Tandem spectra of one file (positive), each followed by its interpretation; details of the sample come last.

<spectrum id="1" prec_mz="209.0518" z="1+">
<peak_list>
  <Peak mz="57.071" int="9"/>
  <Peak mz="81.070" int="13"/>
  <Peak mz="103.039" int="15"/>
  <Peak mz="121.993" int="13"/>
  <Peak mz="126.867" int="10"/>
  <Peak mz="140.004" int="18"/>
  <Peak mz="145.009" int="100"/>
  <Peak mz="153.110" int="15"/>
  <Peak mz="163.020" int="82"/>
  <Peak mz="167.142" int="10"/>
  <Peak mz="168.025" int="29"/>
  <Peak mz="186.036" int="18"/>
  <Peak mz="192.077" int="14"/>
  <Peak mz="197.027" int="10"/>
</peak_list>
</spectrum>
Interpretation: Small ions: 103.039 C4H7O3+. No formula scored well. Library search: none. Eluted at 393 s. Collision energy 35.

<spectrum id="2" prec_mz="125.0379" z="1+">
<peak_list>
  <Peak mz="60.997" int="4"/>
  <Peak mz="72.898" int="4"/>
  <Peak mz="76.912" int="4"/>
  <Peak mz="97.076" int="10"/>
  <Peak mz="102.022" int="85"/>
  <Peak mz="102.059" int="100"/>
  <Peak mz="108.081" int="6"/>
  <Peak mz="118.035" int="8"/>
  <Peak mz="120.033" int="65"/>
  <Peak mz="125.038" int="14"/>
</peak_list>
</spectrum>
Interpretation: No formula scored well. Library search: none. The spectrum may be mixed. Eluted at 383 s. Collision energy 35.

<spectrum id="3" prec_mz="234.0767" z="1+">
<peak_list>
  <Peak mz="57.071" int="2"/>
  <Peak mz="107.967" int="2"/>
  <Peak mz="112.074" int="19" annotation="C4H11NNaO+"/>
  <Peak mz="144.993" int="81" annotation="C3H6NaO3S+ (C4H11NO lost)"/>
  <Peak mz="163.003" int="2"/>
  <Peak mz="178.123" int="9"/>
  <Peak mz="186.020" int="2"/>
  <Peak mz="187.883" int="14"/>
  <Peak mz="210.899" int="11"/>
  <Peak mz="218.154" int="2"/>
  <Peak mz="218.918" int="2"/>
  <Peak mz="218.931" int="3"/>
  <Peak mz="234.077" int="100" annotation="precursor"/>
</peak_list>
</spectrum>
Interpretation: [M+Na]+ of C7H17NO4S; best candidate, uncertain: C[N+](C)(CCO)CCCS(=O)(=O)[O-]. Likely class: Organic sulfonic acids and derivatives. Confidence 0.54. Eluted at 342 s. Collision energy 35.
Structure candidates for C7H17NO4S [M+Na]+, most likely first: C[N+](C)(CCO)CCCS(=O)(=O)[O-] (54%); not listed (46%)

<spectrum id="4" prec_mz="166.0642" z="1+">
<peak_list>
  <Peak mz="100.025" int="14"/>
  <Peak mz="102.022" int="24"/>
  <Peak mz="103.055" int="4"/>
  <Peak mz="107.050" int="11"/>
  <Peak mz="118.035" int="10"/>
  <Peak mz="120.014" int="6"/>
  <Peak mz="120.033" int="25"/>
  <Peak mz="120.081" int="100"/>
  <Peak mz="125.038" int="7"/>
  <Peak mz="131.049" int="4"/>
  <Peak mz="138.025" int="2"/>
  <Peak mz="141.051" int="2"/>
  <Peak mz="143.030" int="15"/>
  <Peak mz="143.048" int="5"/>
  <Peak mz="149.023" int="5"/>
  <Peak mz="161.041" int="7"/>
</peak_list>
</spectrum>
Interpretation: Small ions: 107.050 C7H7O+. No formula scored well. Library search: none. The spectrum may be mixed. Eluted at 361 s. Collision energy 35.

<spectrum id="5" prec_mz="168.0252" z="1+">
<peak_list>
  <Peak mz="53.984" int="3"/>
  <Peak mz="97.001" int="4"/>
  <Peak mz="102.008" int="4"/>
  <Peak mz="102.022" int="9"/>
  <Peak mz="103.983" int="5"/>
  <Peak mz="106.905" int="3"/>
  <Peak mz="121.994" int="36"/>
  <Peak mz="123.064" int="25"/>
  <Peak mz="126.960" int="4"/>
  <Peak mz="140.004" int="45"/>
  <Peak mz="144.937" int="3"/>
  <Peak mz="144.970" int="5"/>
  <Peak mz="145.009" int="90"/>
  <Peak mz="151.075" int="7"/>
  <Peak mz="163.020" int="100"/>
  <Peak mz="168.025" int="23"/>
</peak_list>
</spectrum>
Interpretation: Reads as magnesium adduct ion (MgC4H6N3O3+). Confidence 0.63. Eluted at 346 s. Collision energy 35.

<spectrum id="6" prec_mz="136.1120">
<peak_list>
  <Peak mz="119.035" int="1"/>
  <Peak mz="121.089" int="2" annotation="C8H11N+•"/>
  <Peak mz="136.112" int="100" annotation="precursor"/>
</peak_list>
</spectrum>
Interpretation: Ion formula C9H14N+; adduct and structure open. This scan alone may not settle the call. Confidence 0.98. Eluted at 352 s. Collision energy 35.

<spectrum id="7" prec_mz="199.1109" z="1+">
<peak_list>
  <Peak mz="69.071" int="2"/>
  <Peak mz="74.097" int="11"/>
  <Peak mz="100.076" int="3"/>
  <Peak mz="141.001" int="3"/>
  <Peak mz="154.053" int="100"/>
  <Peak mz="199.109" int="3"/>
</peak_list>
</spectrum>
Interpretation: Precursor loses C2H7N to 154.053. Small ions: 74.097 C4H12N+. No formula scored well. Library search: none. Eluted at 357 s. Collision energy 35.

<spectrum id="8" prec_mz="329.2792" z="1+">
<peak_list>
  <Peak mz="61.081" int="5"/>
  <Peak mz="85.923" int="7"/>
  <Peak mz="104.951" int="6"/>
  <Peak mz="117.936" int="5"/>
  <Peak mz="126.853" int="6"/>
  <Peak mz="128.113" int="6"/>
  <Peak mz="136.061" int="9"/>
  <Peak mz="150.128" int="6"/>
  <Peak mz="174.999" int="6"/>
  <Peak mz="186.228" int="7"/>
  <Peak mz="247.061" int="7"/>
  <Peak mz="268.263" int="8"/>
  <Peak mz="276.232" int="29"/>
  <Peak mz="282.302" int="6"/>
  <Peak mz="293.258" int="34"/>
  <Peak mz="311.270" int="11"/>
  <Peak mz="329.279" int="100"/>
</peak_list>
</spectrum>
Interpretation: Ion formula C18H37N2O3+; adduct and structure open. This scan alone may not settle the call. Eluted at 342 s. Collision energy 35.

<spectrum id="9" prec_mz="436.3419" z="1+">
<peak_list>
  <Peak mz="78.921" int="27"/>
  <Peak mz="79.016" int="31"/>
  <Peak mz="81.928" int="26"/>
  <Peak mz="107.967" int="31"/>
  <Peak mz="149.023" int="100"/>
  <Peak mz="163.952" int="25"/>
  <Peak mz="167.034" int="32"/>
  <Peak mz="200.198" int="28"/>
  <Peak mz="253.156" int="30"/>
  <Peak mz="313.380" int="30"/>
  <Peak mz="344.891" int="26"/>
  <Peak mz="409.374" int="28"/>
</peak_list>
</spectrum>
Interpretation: Best ion formula, uncertain: C26H46NO4+. Some main peaks are unassigned, so the spectrum may be mixed. Eluted at 382 s. Collision energy 35.

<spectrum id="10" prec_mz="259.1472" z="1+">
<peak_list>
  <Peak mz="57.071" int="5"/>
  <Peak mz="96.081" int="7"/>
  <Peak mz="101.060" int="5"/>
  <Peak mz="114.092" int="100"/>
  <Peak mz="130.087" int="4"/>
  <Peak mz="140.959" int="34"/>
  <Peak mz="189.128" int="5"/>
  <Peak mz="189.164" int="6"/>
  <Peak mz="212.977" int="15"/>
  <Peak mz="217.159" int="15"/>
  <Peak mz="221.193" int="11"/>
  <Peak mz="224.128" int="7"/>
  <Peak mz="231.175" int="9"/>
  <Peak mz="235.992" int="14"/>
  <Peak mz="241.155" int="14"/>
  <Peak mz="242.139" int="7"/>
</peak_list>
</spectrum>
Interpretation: Small ions: 114.092 C6H12NO+, 96.081 C6H10N+. No formula scored well. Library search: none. Eluted at 403 s. Collision energy 35.

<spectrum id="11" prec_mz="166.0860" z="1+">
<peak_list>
  <Peak mz="100.025" int="4"/>
  <Peak mz="102.022" int="8"/>
  <Peak mz="103.055" int="3"/>
  <Peak mz="107.049" int="4"/>
  <Peak mz="118.035" int="4"/>
  <Peak mz="120.033" int="6"/>
  <Peak mz="120.081" int="100" annotation="C8H10N+ (CH2O2 lost)"/>
  <Peak mz="131.049" int="4"/>
  <Peak mz="143.030" int="5"/>
  <Peak mz="143.048" int="2"/>
  <Peak mz="166.086" int="9" annotation="precursor"/>
</peak_list>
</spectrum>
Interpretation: C9H12NO2+; most likely C9H11NO2 as [M+H]+. No structure assigned. This scan alone may not settle the call. Confidence 0.93. Eluted at 384 s. Collision energy 35.

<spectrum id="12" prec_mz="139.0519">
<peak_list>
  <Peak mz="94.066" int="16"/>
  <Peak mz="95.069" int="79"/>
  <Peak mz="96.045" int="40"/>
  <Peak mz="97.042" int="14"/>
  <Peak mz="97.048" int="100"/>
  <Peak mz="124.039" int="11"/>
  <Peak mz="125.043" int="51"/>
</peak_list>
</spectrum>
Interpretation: Small ions: 124.039 C6H6NO2+, 96.045 C5H6NO+. No formula scored well. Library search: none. The spectrum may be mixed. Eluted at 362 s. Collision energy 35.

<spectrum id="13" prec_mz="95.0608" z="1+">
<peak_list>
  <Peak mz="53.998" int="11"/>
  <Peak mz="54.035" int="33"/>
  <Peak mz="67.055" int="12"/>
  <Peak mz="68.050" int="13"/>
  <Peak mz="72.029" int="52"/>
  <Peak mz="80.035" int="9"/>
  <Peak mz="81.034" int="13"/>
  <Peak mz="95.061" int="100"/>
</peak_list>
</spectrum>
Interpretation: Small ions: 68.050 C4H6N+. No formula scored well. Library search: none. The spectrum may be mixed. Eluted at 378 s. Collision energy 35.

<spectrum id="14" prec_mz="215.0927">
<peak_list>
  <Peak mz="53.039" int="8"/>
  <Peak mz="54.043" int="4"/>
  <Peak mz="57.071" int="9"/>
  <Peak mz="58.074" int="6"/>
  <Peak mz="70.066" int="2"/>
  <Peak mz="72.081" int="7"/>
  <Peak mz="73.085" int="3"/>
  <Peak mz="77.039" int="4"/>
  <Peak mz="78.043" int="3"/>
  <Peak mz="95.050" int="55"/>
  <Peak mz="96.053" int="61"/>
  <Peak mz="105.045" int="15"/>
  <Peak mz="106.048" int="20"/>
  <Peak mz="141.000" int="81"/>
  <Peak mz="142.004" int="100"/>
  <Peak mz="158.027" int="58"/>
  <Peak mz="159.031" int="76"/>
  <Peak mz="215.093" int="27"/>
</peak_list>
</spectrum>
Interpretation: Precursor loses C4H8 to 159.031. Small ions: 105.045 C6H5N2+, 95.050 C6H7O+, 72.081 C4H10N+. No formula scored well. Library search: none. Eluted at 371 s. Collision energy 35.

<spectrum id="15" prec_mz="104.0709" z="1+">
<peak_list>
  <Peak mz="52.984" int="5"/>
  <Peak mz="57.034" int="28" annotation="C3H5O+ (CH5NO lost)"/>
  <Peak mz="58.066" int="12" annotation="C3H8N+ (CH2O2 lost)"/>
  <Peak mz="60.082" int="7" annotation="C3H10N+ (CO2 lost)"/>
  <Peak mz="62.930" int="11"/>
  <Peak mz="63.937" int="4"/>
  <Peak mz="86.061" int="100" annotation="C4H8NO+ (H2O lost)"/>
  <Peak mz="104.071" int="87" annotation="precursor"/>
</peak_list>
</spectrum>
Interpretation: [M+H]+ of C4H9NO2, probably 3-aminoisobutanoic acid, CC(CN)C(=O)O. Confidence 0.79. Eluted at 404 s. Collision energy 35.
Structure candidates for C4H9NO2 [M+H]+, most likely first: 3-aminoisobutanoic acid, CC(CN)C(=O)O (79%); not listed (21%)

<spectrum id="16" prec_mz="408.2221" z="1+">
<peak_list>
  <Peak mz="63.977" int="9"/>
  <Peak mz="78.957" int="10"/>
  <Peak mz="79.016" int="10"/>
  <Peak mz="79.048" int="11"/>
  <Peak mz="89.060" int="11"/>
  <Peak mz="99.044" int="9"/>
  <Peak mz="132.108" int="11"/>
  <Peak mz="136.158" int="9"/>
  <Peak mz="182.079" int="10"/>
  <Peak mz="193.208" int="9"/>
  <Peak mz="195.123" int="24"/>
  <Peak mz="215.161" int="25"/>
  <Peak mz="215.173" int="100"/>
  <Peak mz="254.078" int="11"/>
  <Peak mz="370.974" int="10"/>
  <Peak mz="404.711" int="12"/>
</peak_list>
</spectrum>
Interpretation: Small ions: 99.044 C5H7O2+, 89.060 C4H9O2+. No formula scored well. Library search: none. Eluted at 360 s. Collision energy 35.

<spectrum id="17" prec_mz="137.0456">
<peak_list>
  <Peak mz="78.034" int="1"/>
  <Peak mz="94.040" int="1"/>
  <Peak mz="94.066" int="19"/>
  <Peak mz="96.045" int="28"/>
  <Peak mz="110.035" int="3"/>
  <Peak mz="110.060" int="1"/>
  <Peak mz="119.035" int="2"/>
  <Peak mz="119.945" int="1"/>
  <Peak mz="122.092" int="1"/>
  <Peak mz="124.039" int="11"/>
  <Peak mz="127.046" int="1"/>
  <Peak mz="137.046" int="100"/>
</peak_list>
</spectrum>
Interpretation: C5H5N4O+; most likely C5H4N4O as [M+H]+. No structure assigned. Eluted at 371 s. Collision energy 35.

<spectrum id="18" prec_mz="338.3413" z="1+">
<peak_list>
  <Peak mz="55.055" int="9" annotation="C4H7+"/>
  <Peak mz="57.071" int="19" annotation="C4H9+"/>
  <Peak mz="69.071" int="29" annotation="C5H9+"/>
  <Peak mz="71.086" int="14" annotation="C5H11+"/>
  <Peak mz="81.071" int="15" annotation="C6H9+"/>
  <Peak mz="83.086" int="28" annotation="C6H11+"/>
  <Peak mz="85.102" int="9" annotation="C6H13+"/>
  <Peak mz="95.086" int="14" annotation="C7H11+"/>
  <Peak mz="97.065" int="9" annotation="C6H9O+"/>
  <Peak mz="97.102" int="29" annotation="C7H13+"/>
  <Peak mz="100.076" int="8" annotation="C5H10NO+"/>
  <Peak mz="109.102" int="10" annotation="C8H13+"/>
  <Peak mz="111.117" int="10" annotation="C8H15+"/>
  <Peak mz="121.101" int="8" annotation="C9H13+"/>
  <Peak mz="135.117" int="13" annotation="C10H15+"/>
  <Peak mz="303.304" int="14" annotation="C22H39+ (H2O + NH3 lost)"/>
  <Peak mz="321.315" int="28" annotation="C22H41O+ (NH3 lost)"/>
  <Peak mz="338.341" int="100" annotation="precursor"/>
</peak_list>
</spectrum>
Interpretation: Probably FA 22:1 amide, C22H43NO, as [M+H]+. Confidence 0.85. Eluted at 387 s. Collision energy 35.

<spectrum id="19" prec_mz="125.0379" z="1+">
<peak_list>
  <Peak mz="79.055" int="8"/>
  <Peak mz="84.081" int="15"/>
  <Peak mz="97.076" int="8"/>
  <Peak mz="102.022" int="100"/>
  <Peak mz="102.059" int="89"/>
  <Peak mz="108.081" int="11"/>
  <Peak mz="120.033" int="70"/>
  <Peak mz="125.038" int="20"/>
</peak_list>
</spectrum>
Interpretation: No formula scored well. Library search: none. The spectrum may be mixed. Eluted at 344 s. Collision energy 35.

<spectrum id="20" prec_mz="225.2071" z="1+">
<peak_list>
  <Peak mz="70.066" int="21" annotation="C4H8N+"/>
  <Peak mz="79.036" int="5"/>
  <Peak mz="81.070" int="5" annotation="C6H9+"/>
  <Peak mz="82.066" int="8" annotation="C5H8N+"/>
  <Peak mz="96.081" int="100" annotation="C6H10N+"/>
  <Peak mz="101.950" int="11"/>
  <Peak mz="113.108" int="14" annotation="C6H13N2+"/>
  <Peak mz="119.961" int="7"/>
  <Peak mz="137.971" int="14"/>
  <Peak mz="139.123" int="24" annotation="C8H15N2+ (C4H10N2 lost)"/>
  <Peak mz="155.981" int="7"/>
  <Peak mz="160.987" int="11"/>
  <Peak mz="165.139" int="8" annotation="C10H17N2+ (C2H8N2 lost)"/>
  <Peak mz="179.118" int="6"/>
  <Peak mz="182.165" int="9" annotation="C10H20N3+ (C2H5N lost)"/>
  <Peak mz="208.181" int="74" annotation="C12H22N3+ (NH3 lost)"/>
  <Peak mz="218.268" int="12"/>
  <Peak mz="225.207" int="72" annotation="precursor"/>
</peak_list>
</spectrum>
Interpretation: C12H25N4+; most likely C12H24N4 as [M+H]+. No structure assigned. Confidence 0.89. Eluted at 333 s. Collision energy 35.
Structure candidates for C12H24N4 [M+H]+, most likely first: CC1CC2NC(C)NC3NC(C)CC(N1)C23 (13%); 5,12-dimethyl-1,4,8,11-tetrazacyclotetradeca-4,11-diene, CC1=NCCNCCC(C)=NCCNCC1 (10%); CC1CC2NC(C)CC3NC(C)CC(N1)N32 (4%); not listed (73%)

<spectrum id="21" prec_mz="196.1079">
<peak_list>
  <Peak mz="59.061" int="9" annotation="C2H7N2+"/>
  <Peak mz="72.081" int="2"/>
  <Peak mz="138.055" int="100" annotation="C7H8NO2+ (C2H6N2 lost)"/>
</peak_list>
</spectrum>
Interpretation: Best ion formula, uncertain: C9H14N3O2+. Confidence 0.64. Eluted at 365 s. Collision energy 35.

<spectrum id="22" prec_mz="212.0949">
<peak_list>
  <Peak mz="58.066" int="1" annotation="C3H8N+"/>
  <Peak mz="59.050" int="1" annotation="C3H7O+"/>
  <Peak mz="72.081" int="5" annotation="C4H10N+"/>
  <Peak mz="90.092" int="10" annotation="C4H12NO+"/>
  <Peak mz="123.011" int="8" annotation="C3H7O3S+ (C4H11NO lost)"/>
  <Peak mz="168.069" int="3" annotation="C5H14NO3S+ (C2H4O lost)"/>
  <Peak mz="212.095" int="100" annotation="precursor"/>
</peak_list>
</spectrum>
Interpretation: Ion formula C7H18NO4S+; adduct and structure open. Likely class: Organic sulfonic acids and derivatives. Confidence 1.00. Eluted at 334 s. Collision energy 35.
Structure candidates for C7H17NO4S [M+H]+, most likely first: C[N+](C)(CCO)CCCS(=O)(=O)[O-] (30%); not listed (70%)

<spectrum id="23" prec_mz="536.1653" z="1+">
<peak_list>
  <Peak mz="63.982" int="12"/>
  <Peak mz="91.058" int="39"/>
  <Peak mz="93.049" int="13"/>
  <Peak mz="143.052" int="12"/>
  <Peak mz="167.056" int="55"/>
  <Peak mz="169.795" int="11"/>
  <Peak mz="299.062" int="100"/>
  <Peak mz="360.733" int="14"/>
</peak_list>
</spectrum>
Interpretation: Likely siloxane background ion. Confidence 0.95. Eluted at 410 s. Collision energy 35.

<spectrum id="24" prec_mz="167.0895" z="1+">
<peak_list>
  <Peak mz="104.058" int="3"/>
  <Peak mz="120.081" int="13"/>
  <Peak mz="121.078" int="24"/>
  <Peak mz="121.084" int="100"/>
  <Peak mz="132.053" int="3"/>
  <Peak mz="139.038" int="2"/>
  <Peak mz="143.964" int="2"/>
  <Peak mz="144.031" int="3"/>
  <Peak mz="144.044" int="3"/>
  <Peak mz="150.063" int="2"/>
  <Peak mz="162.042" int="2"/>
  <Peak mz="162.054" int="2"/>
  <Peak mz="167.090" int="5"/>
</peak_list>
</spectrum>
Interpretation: Ion formula C9H12NO2+; adduct and structure open. What was isolated is the M+1 isotope of that ion. Eluted at 401 s. Collision energy 35.

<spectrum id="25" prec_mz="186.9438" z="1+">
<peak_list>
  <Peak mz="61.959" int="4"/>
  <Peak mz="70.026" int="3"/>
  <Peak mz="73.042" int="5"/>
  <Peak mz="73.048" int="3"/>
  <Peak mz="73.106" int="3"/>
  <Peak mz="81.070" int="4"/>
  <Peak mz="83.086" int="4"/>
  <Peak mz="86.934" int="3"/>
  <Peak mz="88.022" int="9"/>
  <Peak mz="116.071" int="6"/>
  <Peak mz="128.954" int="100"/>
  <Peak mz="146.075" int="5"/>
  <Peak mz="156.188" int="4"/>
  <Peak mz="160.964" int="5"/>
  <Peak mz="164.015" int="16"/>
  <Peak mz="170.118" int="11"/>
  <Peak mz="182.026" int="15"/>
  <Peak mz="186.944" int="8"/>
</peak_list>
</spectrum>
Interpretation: Likely inorganic or metal-containing ion. This scan alone may not settle the call. Confidence 0.78. Eluted at 384 s. Collision energy 35.

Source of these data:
Instrument: Q Exactive
This injection: method: HILIC positive mode DDA; run type: pooled QC; chromatography: HILIC; SeQuant ZIC- pHILIC (150 x 2.1mm,5um); material: Marine particulate matter
Data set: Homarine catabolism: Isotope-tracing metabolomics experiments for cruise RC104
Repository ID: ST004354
